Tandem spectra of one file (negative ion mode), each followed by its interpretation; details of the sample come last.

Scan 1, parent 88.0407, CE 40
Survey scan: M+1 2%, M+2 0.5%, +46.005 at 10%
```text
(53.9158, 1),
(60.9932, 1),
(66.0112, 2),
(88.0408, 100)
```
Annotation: Ion formula probably C3H6NO2-. RT = 0.1 min

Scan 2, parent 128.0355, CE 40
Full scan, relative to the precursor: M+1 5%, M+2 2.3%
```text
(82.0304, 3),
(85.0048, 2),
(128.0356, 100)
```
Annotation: Composition C5H6NO3-; not identified further. This scan alone may not settle the call. (p = 0.92). RT = 0.1 min.
Annotated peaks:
- 82.0304: C4H4NO- loss of CH2O2
- 128.0356: C5H6NO3- (precursor)

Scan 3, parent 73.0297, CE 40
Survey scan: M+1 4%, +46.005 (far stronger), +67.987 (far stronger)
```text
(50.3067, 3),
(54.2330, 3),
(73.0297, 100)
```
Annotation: Composition C3H5O2-; not identified further. Possibly formed in the source. RT = 0.1 min

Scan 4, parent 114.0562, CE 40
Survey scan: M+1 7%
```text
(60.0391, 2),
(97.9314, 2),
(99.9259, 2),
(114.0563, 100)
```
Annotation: Composition C5H8NO2-; not identified further. RT = 0.1 min

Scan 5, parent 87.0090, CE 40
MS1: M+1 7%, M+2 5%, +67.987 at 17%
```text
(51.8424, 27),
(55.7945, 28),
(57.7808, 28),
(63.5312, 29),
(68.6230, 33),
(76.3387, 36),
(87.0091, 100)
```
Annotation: Ion formula probably C3H3O3-. This ion alone may not settle the call. Some main peaks are unassigned, so the spectrum may be mixed. RT = 0.1 min

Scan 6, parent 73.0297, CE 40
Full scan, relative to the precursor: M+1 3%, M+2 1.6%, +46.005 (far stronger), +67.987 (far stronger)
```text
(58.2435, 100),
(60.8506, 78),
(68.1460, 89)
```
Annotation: Composition C3H5O2-; not identified further. This scan alone may not settle the call. Some main peaks are unassigned, so the spectrum may be mixed. RT = 0.1 min

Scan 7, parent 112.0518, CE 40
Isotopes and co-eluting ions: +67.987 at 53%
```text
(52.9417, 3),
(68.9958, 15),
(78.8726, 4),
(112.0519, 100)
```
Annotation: Ion formula probably C4H6N3O-. This scan alone may not settle the call. RT = 0.1 min

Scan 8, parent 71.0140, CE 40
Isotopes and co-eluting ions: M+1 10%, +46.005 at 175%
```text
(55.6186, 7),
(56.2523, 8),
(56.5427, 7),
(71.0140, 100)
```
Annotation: Composition C3H3O2-; not identified further. Possibly formed in the source. RT = 0.1 min

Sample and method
Species: Mus musculus
MS platform: Thermo Q Exactive Plus Orbitrap
Preparation in this study: BMDMs extracted with cold 80:20 methanol/water; HILIC XBridge Amide column, pH 9 ammonium acetate/hydroxide and acetonitrile gradient; Q Exactive, positive/negative polarity switching, data-dependent MS2.
Sample metadata: dose: 20 ng/mL; material: bone marrow-derived macrophages; time: 16 hours; genotype: wild type; treatment: IL-4
Project: Apolipoprotein E suppresses hyperlipidemia-driven hematopoiesis & inflammation by controlling mitochondrial metabolism
Accession: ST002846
